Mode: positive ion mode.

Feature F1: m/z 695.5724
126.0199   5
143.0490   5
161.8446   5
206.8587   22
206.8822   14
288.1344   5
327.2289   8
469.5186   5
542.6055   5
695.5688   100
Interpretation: Reads as inorganic or metal-containing ion. It comes off at 19.7 min.

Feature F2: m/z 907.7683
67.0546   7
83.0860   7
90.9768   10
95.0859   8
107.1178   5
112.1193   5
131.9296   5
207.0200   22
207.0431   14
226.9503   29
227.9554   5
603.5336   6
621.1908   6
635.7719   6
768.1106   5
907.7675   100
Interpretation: Fragments with one fitting formula: 95.0859 C7H11+, 83.0860 C6H11+, 67.0546 C5H7+. It comes off at 19.3 min.

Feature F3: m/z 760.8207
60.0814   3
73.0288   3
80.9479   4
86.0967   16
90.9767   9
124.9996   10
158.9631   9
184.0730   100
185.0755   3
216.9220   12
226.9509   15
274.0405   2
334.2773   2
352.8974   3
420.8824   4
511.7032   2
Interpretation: Probably not a sample metabolite as such: salt cluster ion, C10H10O20ClNa12+. It comes off at 19.8 min.

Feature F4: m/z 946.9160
67.0550   18 "C5H7+"
69.0705   36 "C5H9+"
71.0860   28 "C5H11+"
74.0459   5
79.0549   5 "C6H7+"
81.0703   19 "C6H9+"
83.0860   40 "C6H11+"
85.1016   9 "C6H13+"
93.0705   7 "C7H9+"
95.0859   29 "C7H11+"
97.1015   29 "C7H13+"
109.1013   10 "C8H13+"
111.1173   7 "C8H15+"
117.0691   6 "C9H9+"
123.1168   8 "C9H15+"
353.2458   5
426.1783   5
577.5156   18
601.5128   8
645.6151   8
647.6315   100
673.6458   69
Interpretation: The ion is C61H120NO5+. It comes off at 17.7 min.

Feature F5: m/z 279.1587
80.9481   12
80.9530   3
95.0855   3
109.1006   3
149.0231   100 "C8H5O3+"
201.0476   3
206.9883   3
208.8570   9
219.0568   28
Interpretation: C16H23O4+; most likely C16H22O4 as [M+H]+. No structure assigned. Class: Benzene and substituted derivatives. It comes off at 21.6 min.
Ranked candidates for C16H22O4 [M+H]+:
Dibutyl phthalate, CCCCOC(=O)c1ccccc1C(=O)OCCCC, p=0.30
Diisobutyl phthalate, CC(C)COC(=O)c1ccccc1C(=O)OCC(C)C, p=0.08
something else, p=0.62

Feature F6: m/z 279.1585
57.0706   3
149.0229   100 "C8H5O3+"
219.0558   11
Interpretation: [M+H]+ of C16H22O4; a weak lead is Dibutyl phthalate, CCCCOC(=O)c1ccccc1C(=O)OCCCC or something close to it. Class: Benzene and substituted derivatives. It comes off at 18.2 min.
Ranked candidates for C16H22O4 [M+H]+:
Dibutyl phthalate, CCCCOC(=O)c1ccccc1C(=O)OCCCC, p=0.52
Diisobutyl phthalate, CC(C)COC(=O)c1ccccc1C(=O)OCC(C)C, p=0.06
something else, p=0.42

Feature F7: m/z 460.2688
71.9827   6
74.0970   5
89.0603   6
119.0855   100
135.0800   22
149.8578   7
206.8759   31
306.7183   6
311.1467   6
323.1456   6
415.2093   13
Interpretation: Fragments with one fitting formula: 119.0855 C9H11+, 89.0603 C4H9O2+, 74.0970 C4H12N+. It comes off at 20.6 min.

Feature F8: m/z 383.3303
51.9008   3
73.9759   4
81.0702   18 "C6H9+"
121.1017   4 "C9H13+"
313.9057   4
353.8072   5
383.3292   100 "C27H43O+ (precursor)"
Interpretation: Ion formula probably C27H43O+. It comes off at 22.0 min.
Ranked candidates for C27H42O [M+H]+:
3,5-cholestadien-7-one, CC(C)CCCC(C)C1CCC2C3C(=O)C=C4C=CCCC4(C)C3CCC12C, p=0.38
something else, p=0.62

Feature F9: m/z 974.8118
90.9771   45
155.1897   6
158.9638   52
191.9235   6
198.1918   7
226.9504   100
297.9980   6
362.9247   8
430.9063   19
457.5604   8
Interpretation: Probably not a sample metabolite as such: salt cluster ion, C14H10O24F6Na13+. It comes off at 18.6 min.

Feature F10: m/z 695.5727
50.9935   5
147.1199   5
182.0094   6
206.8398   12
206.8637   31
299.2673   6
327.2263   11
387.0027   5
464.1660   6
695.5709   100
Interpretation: The ion is C47H76NaO2+. Another ion of the same compound would help confirm this. It comes off at 17.9 min.

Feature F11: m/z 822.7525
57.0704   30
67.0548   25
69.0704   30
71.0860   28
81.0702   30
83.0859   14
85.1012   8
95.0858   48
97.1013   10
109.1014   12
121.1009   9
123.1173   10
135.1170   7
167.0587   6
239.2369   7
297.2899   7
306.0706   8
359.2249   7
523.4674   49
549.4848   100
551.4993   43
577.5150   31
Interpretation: The ion is C51H100NO6+. It comes off at 19.2 min.

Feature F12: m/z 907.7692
67.0546   6 "C5H7+"
81.0698   5 "C6H9+"
90.9771   6
95.0856   15 "C7H11+"
123.1171   4 "C9H15+"
226.9509   7
569.3472   4
603.5338   5
765.1703   4
801.8731   4
907.7697   100 "C54H103N2O8+ (precursor)"
Interpretation: Likely the lipid HexCer 48:4;O2 (C54H99NO8, [M+NH4]+). It comes off at 18.5 min.

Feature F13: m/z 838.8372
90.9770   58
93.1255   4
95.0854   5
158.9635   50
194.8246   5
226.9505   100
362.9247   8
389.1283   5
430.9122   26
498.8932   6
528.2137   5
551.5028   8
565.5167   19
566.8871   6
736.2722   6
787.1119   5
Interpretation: Probably not a sample metabolite as such: salt cluster ion, C12O12F18Na7+. This scan alone may not settle the call. It comes off at 18.8 min.

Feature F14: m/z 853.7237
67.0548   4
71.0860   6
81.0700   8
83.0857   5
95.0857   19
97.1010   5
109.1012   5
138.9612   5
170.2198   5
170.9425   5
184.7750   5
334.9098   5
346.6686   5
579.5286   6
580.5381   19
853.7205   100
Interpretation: Fragments with one fitting formula: 109.1012 C8H13+, 97.1010 C7H13+, 95.0857 C7H11+, 83.0857 C6H11+, 81.0700 C6H9+, 71.0860 C5H11+, 67.0548 C5H7+. It comes off at 19.5 min.

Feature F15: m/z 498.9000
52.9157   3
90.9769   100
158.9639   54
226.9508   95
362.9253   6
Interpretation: Probably not a sample metabolite as such: salt cluster ion, C7H3O10F6Na6+. It comes off at 19.0 min.

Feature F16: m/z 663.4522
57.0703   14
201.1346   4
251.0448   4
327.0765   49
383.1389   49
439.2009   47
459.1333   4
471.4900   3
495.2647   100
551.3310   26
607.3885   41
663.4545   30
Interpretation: Ion formula probably C42H64O4P+. This spectrum alone may not be enough to confirm it. It comes off at 19.0 min.

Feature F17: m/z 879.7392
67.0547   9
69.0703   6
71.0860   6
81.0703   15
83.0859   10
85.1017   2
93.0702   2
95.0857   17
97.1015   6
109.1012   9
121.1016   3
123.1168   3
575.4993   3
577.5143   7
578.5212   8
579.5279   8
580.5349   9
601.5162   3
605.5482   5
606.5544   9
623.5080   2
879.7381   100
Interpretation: Fragments with one fitting formula: 123.1168 C9H15+, 121.1016 C9H13+, 109.1012 C8H13+, 97.1015 C7H13+, 95.0857 C7H11+, 93.0702 C7H9+, 85.1017 C6H13+, 83.0859 C6H11+, 81.0703 C6H9+, 71.0860 C5H11+, 69.0703 C5H9+, 67.0547 C5H7+. It comes off at 18.5 min.

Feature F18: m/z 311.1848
57.0707   11 "C4H9+"
69.0707   3
71.8916   3
111.0444   3
142.9386   3
153.0543   17 "C8H9O3+"
181.0493   3
191.1065   3
209.1166   100 "C12H17O3+"
219.0965   3
230.9730   3
237.1112   73
247.0907   3
255.1221   17 "C13H19O5+"
293.1769   6
311.1843   16 "C17H27O5+ (precursor)"
Interpretation: C17H27O5+; most likely C17H26O5 as [M+H]+. No structure assigned. It comes off at 17.8 min.

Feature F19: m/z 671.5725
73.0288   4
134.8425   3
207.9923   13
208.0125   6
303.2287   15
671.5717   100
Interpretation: Ion formula probably C45H76NaO2+. This scan alone may not settle the call. It comes off at 19.8 min.

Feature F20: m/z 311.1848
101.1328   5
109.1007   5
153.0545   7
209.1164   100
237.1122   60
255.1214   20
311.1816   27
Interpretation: C17H27O5+; most likely C17H26O5 as [M+H]+. No structure assigned. It comes off at 22.1 min.

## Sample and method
Source: Homo sapiens
MS platform: Q-Exactive HF
This injection: time: before training; treatment: before mindfulness training (control)
Data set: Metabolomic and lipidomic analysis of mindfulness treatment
